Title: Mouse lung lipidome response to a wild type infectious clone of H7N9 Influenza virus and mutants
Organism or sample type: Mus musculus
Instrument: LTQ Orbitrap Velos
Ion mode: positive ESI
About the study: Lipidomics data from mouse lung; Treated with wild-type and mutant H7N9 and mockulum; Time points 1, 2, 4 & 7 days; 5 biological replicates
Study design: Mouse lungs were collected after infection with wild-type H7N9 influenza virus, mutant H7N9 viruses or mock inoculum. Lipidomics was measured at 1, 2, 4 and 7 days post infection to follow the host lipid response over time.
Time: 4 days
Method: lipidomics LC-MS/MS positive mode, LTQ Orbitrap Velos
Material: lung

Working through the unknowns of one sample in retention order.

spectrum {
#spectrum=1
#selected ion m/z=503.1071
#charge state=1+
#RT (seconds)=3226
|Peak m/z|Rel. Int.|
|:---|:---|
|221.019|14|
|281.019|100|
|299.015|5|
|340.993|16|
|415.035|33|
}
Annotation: Likely siloxane background ion. A better scan would help confirm this.

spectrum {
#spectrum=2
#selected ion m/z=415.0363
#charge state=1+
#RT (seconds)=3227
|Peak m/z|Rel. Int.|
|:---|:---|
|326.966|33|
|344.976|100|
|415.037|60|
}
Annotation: Likely inorganic or metal-containing ion.

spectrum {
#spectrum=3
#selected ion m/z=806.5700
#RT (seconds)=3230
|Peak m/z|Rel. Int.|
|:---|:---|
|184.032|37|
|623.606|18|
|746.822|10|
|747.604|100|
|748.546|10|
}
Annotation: Best ion formula, uncertain: C46H81NO8P+. A better scan would help confirm this.
